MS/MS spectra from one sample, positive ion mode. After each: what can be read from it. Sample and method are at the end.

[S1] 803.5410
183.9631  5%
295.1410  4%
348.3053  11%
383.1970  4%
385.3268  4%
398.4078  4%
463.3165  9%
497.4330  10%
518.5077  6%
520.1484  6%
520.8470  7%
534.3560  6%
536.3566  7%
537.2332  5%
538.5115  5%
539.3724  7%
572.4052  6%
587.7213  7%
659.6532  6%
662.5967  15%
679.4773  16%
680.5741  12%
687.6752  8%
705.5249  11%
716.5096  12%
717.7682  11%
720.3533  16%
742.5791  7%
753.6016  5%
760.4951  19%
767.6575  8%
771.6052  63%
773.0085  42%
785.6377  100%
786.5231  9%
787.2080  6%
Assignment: Ion formula probably C48H76NaO8+. This scan alone may not settle the call. Eluted at 31.7 min.

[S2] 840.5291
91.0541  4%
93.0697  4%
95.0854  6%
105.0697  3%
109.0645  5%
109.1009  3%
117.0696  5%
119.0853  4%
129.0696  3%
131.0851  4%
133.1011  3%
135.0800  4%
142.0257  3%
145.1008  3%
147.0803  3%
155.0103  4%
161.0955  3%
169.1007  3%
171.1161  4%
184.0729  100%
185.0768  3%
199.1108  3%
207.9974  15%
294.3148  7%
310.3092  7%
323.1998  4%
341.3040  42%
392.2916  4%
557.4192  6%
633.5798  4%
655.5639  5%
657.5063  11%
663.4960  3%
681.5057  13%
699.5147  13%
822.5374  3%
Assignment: Mass differences fit C2H8NO4P to 699.5147. Fragments with one fitting formula: 95.0854 C7H11+. Eluted at 31.5 min.

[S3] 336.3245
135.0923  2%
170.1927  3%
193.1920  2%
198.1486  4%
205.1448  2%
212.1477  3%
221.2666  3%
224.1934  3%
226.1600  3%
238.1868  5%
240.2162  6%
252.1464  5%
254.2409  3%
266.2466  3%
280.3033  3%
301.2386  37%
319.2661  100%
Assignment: The ion is C22H42NO+. This scan alone may not settle the call. Much of the strong signal is not assigned to this ion. Eluted at 31.1 min.

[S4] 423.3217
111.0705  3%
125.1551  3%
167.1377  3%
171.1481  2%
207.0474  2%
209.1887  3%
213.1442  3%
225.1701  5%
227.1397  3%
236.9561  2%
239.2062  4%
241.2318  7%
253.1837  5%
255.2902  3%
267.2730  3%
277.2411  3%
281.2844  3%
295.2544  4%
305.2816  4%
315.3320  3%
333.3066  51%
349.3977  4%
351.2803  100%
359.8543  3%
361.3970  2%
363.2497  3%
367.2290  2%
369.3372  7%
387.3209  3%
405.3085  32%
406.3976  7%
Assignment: Ion formula probably C27H44NaO2+. This ion alone may not settle the call. Much of the strong signal is not assigned to this ion. Eluted at 30.9 min.

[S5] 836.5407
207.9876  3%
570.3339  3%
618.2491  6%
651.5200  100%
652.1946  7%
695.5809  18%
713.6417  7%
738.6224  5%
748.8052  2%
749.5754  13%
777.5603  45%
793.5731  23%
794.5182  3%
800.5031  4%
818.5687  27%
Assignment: The ion is C46H79NO10P+. This scan alone may not settle the call. Eluted at 31.2 min.

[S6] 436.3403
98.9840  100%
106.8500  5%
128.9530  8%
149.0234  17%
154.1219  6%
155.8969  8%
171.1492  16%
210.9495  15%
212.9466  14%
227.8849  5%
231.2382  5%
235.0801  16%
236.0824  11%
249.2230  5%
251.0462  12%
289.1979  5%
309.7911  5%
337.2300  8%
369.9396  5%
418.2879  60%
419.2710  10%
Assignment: Ion formula probably C26H46NO4+. This scan alone may not settle the call. Much of the strong signal is not assigned to this ion. Eluted at 30.9 min.

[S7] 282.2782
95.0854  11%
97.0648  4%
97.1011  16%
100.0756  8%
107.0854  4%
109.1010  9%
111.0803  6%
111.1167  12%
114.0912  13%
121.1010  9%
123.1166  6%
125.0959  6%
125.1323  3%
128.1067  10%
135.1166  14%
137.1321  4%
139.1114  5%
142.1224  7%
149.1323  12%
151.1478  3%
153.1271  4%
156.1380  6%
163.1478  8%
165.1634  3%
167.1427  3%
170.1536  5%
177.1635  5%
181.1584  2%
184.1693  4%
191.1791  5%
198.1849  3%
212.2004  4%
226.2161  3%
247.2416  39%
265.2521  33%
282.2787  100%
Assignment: A weak lead: FA 18:1 amide, C18H35NO, [M+H]+. (p = 0.53). Eluted at 31.5 min.

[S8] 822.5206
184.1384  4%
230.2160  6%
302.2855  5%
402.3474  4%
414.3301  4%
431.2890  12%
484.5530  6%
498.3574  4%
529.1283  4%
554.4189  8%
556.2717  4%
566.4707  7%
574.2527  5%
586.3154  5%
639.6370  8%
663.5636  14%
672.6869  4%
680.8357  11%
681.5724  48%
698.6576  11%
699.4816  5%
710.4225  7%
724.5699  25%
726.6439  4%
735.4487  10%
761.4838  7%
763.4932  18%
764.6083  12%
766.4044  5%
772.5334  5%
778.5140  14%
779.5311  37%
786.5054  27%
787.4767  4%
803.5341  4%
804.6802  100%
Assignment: Ion formula probably C45H77NO10P+. This scan alone may not settle the call. Eluted at 31.7 min.

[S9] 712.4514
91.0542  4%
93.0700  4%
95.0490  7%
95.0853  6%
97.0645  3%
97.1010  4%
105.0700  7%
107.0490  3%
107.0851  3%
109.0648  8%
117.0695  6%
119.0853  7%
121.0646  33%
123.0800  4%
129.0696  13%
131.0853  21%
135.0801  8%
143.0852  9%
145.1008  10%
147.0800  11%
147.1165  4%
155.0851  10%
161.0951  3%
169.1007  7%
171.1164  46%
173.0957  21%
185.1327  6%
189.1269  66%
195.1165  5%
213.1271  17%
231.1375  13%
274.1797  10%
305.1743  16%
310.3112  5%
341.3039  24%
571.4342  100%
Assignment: Ion formula probably C38H67NO9P+. (p = 0.59). Eluted at 30.7 min.

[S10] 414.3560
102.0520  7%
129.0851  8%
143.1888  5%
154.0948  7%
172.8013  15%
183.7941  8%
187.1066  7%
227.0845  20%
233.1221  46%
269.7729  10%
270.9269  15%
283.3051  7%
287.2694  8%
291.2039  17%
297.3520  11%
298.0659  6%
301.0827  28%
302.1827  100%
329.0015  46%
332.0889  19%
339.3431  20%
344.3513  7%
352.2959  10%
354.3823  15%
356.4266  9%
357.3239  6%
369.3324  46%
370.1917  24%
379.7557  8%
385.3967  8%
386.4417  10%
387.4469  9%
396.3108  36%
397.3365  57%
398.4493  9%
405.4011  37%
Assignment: Ion formula probably C24H48NO4+. Eluted at 31.0 min.

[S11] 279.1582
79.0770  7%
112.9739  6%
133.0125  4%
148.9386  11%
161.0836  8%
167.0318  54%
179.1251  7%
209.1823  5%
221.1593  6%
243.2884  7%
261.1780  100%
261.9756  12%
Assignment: The ion is C16H23O4+. This scan alone may not settle the call. Much of the strong signal is not assigned to this ion. Eluted at 31.7 min.

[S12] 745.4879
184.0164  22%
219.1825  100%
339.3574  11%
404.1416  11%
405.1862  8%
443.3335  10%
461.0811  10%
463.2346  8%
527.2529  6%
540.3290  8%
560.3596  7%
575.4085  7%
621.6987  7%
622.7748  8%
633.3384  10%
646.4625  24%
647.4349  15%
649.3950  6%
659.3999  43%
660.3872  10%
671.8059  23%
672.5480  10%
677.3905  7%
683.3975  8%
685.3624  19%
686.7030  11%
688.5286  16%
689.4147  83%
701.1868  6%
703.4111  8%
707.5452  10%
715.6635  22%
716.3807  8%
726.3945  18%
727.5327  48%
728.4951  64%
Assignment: Ion formula probably C44H65N4O6+. This ion alone may not settle the call. Eluted at 30.9 min.

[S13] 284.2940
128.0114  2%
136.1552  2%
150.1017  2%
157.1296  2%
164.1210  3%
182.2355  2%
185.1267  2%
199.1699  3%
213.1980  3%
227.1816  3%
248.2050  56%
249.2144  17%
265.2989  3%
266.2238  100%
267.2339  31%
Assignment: Ion formula probably C18H38NO+. This scan alone may not settle the call. Much of the strong signal is not assigned to this ion. Eluted at 31.3 min.

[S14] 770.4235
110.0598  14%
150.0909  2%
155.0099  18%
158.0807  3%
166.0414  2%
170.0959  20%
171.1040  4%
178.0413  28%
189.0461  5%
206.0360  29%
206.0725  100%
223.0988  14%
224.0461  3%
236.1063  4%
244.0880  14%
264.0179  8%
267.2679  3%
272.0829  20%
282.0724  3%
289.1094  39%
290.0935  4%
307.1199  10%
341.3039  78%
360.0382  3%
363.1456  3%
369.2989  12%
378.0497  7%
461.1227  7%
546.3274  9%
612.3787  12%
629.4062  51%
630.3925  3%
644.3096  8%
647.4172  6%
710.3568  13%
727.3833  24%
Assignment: Mass differences fit C2H8NO4P to 629.4062. Fragments with one fitting formula: 170.0959 C12H12N+, 110.0598 C6H8NO+. Eluted at 31.1 min.

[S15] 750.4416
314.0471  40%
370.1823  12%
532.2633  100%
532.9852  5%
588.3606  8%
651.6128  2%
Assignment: C44H61N3NaO6+; most likely C44H61N3O6 as [M+Na]+. No structure assigned. This scan alone may not settle the call. (p = 0.80). Eluted at 31.2 min.
Candidates for C44H61N3O6 [M+Na]+, with the chance of each: CC(C)(C)c1cc(Cn2c(=O)n(Cc3cc(C(C)(C)C)c(O)c(C(C)(C)C)c3)c(=O)n(Cc3cc(C(C)(C)C)c(O)c(C(C)(C)C)c3)c2=O)ccc1O (0.17) | other (0.83)

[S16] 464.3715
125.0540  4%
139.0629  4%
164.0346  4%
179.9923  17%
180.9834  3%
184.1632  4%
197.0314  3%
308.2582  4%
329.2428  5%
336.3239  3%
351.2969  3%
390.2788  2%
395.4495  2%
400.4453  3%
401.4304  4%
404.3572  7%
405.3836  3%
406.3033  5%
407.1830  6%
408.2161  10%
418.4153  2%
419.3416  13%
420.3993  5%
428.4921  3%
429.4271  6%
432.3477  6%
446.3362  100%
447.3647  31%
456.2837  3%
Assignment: Ion formula probably C28H50NO4+. (p = 0.75). Eluted at 31.6 min.

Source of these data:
Sample origin: Mus musculus
Acquired on: LTQ Orbitrap Velos
This injection: method: LC-MS/MS lipidomics, positive mode, C18 150 mm; strain: C57BL/6J; time: 1 days; treatment: mock (PBS); extract: MPLEx chloroform/methanol, lipid phase; material: brain cortex
Dataset: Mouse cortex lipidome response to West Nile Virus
Tags: omics, lipidomics, WNV
